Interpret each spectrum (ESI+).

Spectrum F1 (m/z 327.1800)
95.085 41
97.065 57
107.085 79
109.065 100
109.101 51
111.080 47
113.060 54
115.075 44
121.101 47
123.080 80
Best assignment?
Composition C17H27O6+; not identified further. A better scan would help confirm this. (p = 0.97). It comes off at 439 s.
Assigned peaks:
115.075: C6H11O2+
113.060: C6H9O2+
111.080: C7H11O+
109.101: C8H13+
109.065: C7H9O+
107.085: C8H11+
97.065: C6H9O+
95.085: C7H11+

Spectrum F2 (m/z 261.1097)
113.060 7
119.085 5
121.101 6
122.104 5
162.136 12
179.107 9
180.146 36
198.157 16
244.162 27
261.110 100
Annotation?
Likely formula C13H18O4 ([M+Na]+, ion C13H18NaO4+). It comes off at 442 s.

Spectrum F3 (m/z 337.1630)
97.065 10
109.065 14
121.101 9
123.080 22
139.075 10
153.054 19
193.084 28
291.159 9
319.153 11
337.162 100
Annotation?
Precursor loses H2O to 319.153, CH2O2 to 291.159. Small ions: 153.054 C8H9O3+, 109.065 C7H9O+, 97.065 C6H9O+. No confident formula. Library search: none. It comes off at 438 s.

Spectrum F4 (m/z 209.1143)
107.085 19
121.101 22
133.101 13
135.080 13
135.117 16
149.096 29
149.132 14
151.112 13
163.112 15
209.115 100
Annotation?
Likely formula C10H18O3 ([M+Na]+, ion C10H18NaO3+). (p = 0.73). It comes off at 433 s.
Assigned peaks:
209.115: precursor
151.112: C10H15O+ (H3NaO2 lost)
149.096: C10H13O+ (H5NaO2 lost)
135.117: C10H15+ (H3NaO3 lost)
135.080: C9H11O+ (CH7NaO2 lost)
133.101: C10H13+ (H5NaO3 lost)
107.085: C8H11+

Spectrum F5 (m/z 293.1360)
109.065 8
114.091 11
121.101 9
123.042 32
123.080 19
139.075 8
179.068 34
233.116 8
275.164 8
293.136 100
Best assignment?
Tentative composition C14H22NaO5+. (p = 0.64). It comes off at 426 s.
Assigned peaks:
293.136: precursor
233.116: C14H17O3+ (H5NaO2 lost)
179.068: C8H12NaO3+
139.075: C8H11O2+
123.042: C5H8NaO2+
109.065: C7H9O+

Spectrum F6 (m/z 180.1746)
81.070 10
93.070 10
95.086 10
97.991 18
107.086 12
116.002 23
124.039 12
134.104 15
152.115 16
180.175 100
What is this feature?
Composition C12H22N+; not identified further. May be an in-source fragment. It comes off at 446 s.

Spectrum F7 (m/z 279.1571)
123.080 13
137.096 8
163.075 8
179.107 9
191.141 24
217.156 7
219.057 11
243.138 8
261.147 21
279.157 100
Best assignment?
Likely formula C14H24O4 ([M+Na]+, ion C14H24NaO4+). This ion alone may not settle the call. (p = 0.72). It comes off at 425 s.
Assigned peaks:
279.157: precursor
217.156: C13H22NaO+ (CH2O3 lost)
191.141: C11H20NaO+ (C3H4O3 lost)
179.107: C11H15O2+

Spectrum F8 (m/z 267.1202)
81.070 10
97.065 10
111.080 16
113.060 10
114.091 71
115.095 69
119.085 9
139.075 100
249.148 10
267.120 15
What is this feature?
Tentative composition C12H20NaO5+. This ion alone may not settle the call. It comes off at 419 s.

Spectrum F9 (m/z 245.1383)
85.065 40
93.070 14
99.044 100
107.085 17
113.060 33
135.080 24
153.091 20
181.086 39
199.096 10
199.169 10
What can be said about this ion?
Tentative composition C12H21O5+. (p = 0.81). It comes off at 419 s.
Assigned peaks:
199.096: C10H15O4+ (C2H6O lost)
181.086: C10H13O3+ (C2H8O2 lost)
153.091: C9H13O2+ (C3H8O3 lost)
135.080: C9H11O+
113.060: C6H9O2+
107.085: C8H11+
99.044: C5H7O2+
93.070: C7H9+
85.065: C5H9O+

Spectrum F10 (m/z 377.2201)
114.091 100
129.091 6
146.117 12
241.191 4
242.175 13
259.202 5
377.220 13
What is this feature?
Small ions: 146.117 C7H16NO2+, 129.091 C7H13O2+, 114.091 C6H12NO+. Ranked ion formulas (unconfirmed): C17H34N2O5P+, score 0.10. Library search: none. It comes off at 422 s.

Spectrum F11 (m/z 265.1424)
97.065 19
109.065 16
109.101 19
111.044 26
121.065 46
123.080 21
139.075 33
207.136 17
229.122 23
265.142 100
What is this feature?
Precursor loses 2 H2O to 229.122. Small ions: 139.075 C8H11O2+, 121.065 C8H9O+, 111.044 C6H7O2+, 109.101 C8H13+, 109.065 C7H9O+, 97.065 C6H9O+. No confident formula. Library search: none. It comes off at 445 s.

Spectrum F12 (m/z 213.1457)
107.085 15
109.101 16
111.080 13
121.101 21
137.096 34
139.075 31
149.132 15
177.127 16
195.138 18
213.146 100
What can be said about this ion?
Tentative composition C10H22NaO3+. This ion alone may not settle the call. It comes off at 414 s.

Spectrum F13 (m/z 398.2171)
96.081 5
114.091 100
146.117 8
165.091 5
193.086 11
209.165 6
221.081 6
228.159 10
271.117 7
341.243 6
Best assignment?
Likely formula C20H31NO7 ([M+H]+, ion C20H32NO7+). (p = 0.85). It comes off at 428 s.
Assigned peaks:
271.117: C13H19O6+
228.159: C12H22NO3+
221.081: C12H13O4+
193.086: C11H13O3+
165.091: C10H13O2+
146.117: C7H16NO2+
114.091: C6H12NO+
96.081: C6H10N+

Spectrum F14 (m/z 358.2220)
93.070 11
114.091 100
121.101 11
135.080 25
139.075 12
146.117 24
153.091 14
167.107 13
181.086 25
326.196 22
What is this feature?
Tentative composition C18H32NO6+. (p = 0.63). It comes off at 413 s.
Assigned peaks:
326.196: C17H28NO5+ (CH4O lost)
181.086: C10H13O3+
167.107: C10H15O2+
153.091: C9H13O2+
146.117: C7H16NO2+
139.075: C8H11O2+
135.080: C9H11O+
114.091: C6H12NO+
93.070: C7H9+

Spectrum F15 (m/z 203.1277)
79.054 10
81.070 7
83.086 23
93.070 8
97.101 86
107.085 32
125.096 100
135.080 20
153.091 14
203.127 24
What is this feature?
Tentatively COC(=O)CCCCCCCC(=O)O or a related isomer (C10H18O4, [M+H]+). (p = 0.52). It comes off at 426 s.
Chance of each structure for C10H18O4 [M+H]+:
COC(=O)CCCCCCCC(=O)O (0.39)
Sebacic acid, O=C(O)CCCCCCCCC(=O)O (0.09)
not listed (0.52)
Assigned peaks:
203.127: precursor
153.091: C9H13O2+ (CH6O2 lost)
135.080: C9H11O+ (CH8O3 lost)
125.096: C8H13O+ (C2H6O3 lost)
107.085: C8H11+ (C2H8O4 lost)
97.101: C7H13+
93.070: C7H9+
83.086: C6H11+
81.070: C6H9+
79.054: C6H7+

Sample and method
Source given for the study: environmental samples
Instrument: Q Exactive
Sample: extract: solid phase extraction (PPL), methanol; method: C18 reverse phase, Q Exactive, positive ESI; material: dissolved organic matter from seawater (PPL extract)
Study: Lab ETNP 2017 and 2018
Repository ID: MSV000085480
